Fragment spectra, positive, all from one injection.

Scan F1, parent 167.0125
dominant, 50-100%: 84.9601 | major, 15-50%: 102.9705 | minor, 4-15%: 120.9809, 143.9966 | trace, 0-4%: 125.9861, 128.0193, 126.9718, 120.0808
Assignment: Likely inorganic or metal-containing ion. Estimated probability 0.80. It comes off at 8 s.

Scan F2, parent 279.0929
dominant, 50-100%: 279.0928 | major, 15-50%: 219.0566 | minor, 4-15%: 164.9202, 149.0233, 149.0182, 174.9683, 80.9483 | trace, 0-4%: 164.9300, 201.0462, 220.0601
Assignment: Ion formula probably C18H16OP+. A better scan would help confirm this. It comes off at 24 s.

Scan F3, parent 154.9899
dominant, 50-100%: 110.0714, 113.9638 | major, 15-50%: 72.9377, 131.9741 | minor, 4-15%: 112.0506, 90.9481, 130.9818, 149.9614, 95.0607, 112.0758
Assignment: Likely inorganic or metal-containing ion. Estimated probability 0.80. It comes off at 28 s.

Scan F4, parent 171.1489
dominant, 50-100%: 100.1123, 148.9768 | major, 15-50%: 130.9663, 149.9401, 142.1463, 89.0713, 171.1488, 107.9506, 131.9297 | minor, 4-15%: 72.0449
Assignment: C9H19N2O+; most likely C9H18N2O as [M+H]+. No structure assigned. Some main peaks are unassigned, so the spectrum may be mixed. It comes off at 35 s.

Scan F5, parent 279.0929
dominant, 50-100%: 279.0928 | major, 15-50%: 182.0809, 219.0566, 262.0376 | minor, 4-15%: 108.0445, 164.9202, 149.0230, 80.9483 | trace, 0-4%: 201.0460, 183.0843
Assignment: Ion formula probably C18H16OP+. A better scan would help confirm this. It comes off at 35 s.

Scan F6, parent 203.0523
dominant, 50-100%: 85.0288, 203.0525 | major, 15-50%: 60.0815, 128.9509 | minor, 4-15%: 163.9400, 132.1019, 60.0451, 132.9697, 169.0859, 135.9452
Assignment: C6H12NaO6+; most likely C6H12O6 as [M+Na]+. No structure assigned. A better scan would help confirm this. Estimated probability 0.74. It comes off at 36 s.
Structure candidates for C6H12O6 [M+Na]+, most likely first: myo-Inositol, OC1C(O)C(O)C(O)C(O)C1O 0.17; 2-(dihydroxymethyl)-5-(hydroxymethyl)oxolane-3,4-diol, OCC1OC(C(O)O)C(O)C1O 0.03; 2-(dihydroxymethyl)oxane-3,4,5-triol, OC(O)C1OCC(O)C(O)C1O 0.03; other 0.77
Peak formulas, by exact mass: m/z 203.0525 C6H12NaO6+ precursor; m/z 85.0288 C4H5O2+

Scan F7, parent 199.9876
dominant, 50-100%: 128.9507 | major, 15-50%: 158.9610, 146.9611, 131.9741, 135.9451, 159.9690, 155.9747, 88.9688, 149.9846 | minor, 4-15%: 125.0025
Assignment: Likely inorganic or metal-containing ion. Estimated probability 0.80. It comes off at 37 s.

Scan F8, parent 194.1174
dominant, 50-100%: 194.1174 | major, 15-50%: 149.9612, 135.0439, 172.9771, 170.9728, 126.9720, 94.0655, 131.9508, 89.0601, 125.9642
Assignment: Ion formula C11H16NO2+; adduct and structure open. A better scan would help confirm this. It comes off at 37 s.

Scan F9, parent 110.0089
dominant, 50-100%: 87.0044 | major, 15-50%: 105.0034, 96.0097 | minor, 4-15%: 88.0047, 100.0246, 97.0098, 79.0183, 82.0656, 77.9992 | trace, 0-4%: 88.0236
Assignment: Likely magnesium adduct ion: MgC3H4NO2+. Estimated probability 0.94. It comes off at 38 s.

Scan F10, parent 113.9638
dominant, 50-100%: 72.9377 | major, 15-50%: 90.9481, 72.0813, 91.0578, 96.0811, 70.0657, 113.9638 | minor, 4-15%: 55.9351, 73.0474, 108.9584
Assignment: Likely iron adduct ion: FeC2H4NO+. Estimated probability 0.97. It comes off at 39 s.

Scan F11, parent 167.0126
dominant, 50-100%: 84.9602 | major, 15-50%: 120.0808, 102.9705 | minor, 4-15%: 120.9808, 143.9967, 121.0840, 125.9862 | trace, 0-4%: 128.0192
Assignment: Likely calcium adduct ion: CaC5H7N2O2+. Estimated probability 0.86. It comes off at 39 s.

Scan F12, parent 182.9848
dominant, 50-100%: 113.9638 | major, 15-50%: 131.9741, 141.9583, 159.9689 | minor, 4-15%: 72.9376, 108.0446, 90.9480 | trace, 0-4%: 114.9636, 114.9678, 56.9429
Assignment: Likely inorganic or metal-containing ion. Estimated probability 0.80. It comes off at 45 s.

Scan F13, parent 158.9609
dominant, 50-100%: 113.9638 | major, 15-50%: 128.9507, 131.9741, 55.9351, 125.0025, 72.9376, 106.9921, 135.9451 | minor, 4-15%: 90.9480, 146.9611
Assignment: Likely inorganic or metal-containing ion. Estimated probability 0.80. It comes off at 47 s.

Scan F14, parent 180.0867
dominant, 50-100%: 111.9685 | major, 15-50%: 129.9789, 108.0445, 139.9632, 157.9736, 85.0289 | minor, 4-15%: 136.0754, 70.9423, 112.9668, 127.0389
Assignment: Ion formula probably C6H14NO5+. This spectrum alone may not be enough to confirm it. Some main peaks are unassigned, so the spectrum may be mixed. It comes off at 47 s.

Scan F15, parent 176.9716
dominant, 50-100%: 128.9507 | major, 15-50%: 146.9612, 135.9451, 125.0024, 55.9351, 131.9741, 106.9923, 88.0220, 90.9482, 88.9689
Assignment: Likely inorganic or metal-containing ion. Estimated probability 0.80. It comes off at 49 s.

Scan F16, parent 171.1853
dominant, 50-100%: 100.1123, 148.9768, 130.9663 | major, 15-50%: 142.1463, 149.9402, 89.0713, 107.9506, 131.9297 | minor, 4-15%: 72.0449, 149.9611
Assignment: C10H23N2+; most likely C10H22N2 as [M+H]+. No structure assigned. Some main peaks are unassigned, so the spectrum may be mixed. It comes off at 51 s.

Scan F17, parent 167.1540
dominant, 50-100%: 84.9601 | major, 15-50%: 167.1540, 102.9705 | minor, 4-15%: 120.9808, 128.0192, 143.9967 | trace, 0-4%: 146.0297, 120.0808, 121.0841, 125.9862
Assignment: Ion formula probably C10H19N2+. This spectrum alone may not be enough to confirm it. Some main peaks are unassigned, so the spectrum may be mixed. It comes off at 52 s.

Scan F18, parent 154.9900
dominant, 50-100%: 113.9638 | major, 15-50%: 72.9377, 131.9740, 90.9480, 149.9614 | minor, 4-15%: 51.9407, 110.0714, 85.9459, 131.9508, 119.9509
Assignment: Likely inorganic or metal-containing ion. Estimated probability 0.80. It comes off at 54 s.

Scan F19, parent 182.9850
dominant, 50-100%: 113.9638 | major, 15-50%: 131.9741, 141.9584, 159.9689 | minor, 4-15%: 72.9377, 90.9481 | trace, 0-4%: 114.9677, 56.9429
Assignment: Likely inorganic or metal-containing ion. Estimated probability 0.80. It comes off at 55 s.

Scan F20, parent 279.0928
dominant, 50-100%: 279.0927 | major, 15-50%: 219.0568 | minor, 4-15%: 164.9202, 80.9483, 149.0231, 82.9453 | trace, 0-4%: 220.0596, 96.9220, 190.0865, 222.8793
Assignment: Ion formula C18H16OP+; adduct and structure open. A better scan would help confirm this. It comes off at 56 s.

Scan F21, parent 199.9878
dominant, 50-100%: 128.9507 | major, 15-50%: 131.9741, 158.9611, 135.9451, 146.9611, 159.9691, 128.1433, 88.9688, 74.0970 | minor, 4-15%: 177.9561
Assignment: Likely inorganic or metal-containing ion. Estimated probability 0.80. It comes off at 57 s.

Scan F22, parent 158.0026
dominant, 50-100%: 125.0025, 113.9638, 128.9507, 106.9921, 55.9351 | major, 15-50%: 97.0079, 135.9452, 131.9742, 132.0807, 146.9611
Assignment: Likely iron adduct ion: FeC5H10O2+. A better scan would help confirm this. Estimated probability 0.93. It comes off at 58 s.

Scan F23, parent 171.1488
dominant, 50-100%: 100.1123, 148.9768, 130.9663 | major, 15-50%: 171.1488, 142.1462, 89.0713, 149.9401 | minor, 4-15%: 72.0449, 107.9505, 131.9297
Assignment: C9H19N2O+; most likely C9H18N2O as [M+H]+. No structure assigned. It comes off at 60 s.

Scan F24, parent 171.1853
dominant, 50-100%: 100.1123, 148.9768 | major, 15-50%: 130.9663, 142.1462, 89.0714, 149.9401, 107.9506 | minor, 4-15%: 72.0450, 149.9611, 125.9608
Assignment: C10H23N2+; most likely C10H22N2 as [M+H]+. No structure assigned. Some main peaks are unassigned, so the spectrum may be mixed. It comes off at 62 s.

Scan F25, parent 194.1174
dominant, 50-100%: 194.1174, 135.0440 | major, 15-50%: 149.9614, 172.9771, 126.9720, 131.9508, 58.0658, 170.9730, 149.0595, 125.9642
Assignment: Ion formula probably C11H16NO2+. A better scan would help confirm this. It comes off at 64 s.

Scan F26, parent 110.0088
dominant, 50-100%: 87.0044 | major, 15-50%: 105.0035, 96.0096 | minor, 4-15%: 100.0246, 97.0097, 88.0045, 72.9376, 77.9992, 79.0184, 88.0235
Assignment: Likely magnesium adduct ion: MgC3H4NO2+. Estimated probability 0.94. It comes off at 64 s.

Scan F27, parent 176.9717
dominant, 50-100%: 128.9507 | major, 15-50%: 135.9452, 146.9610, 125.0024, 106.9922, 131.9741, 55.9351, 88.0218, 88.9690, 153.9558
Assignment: Likely inorganic or metal-containing ion. Estimated probability 0.80. It comes off at 65 s.

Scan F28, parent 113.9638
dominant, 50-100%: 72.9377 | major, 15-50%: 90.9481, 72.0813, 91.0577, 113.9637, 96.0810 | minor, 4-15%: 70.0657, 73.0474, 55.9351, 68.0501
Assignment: Likely iron adduct ion: FeC2H4NO+. Estimated probability 0.97. It comes off at 66 s.

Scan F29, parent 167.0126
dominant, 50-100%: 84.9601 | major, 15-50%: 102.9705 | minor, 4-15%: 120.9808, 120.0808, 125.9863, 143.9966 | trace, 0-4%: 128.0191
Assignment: Likely inorganic or metal-containing ion. Estimated probability 0.80. It comes off at 67 s.

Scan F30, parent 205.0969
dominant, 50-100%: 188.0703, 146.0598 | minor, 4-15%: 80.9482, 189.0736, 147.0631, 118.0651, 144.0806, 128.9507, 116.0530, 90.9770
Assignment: Likely Tryptophan, NC(Cc1c[nH]c2ccccc12)C(=O)O (C11H12N2O2, [M+H]+). Estimated probability 0.83. It comes off at 69 s.
Structure candidates for C11H12N2O2 [M+H]+, most likely first: Tryptophan, NC(Cc1c[nH]c2ccccc12)C(=O)O 0.83; other 0.17
Peak formulas, by exact mass: m/z 188.0703 C11H10NO2+; m/z 146.0598 C9H8NO+; m/z 144.0806 C10H10N+; m/z 118.0651 C8H8N+

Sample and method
Organism or sample type: Homo sapiens
MS platform: Q Exactive
Material: blood plasma
Data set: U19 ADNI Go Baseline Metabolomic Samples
Keywords: plasma
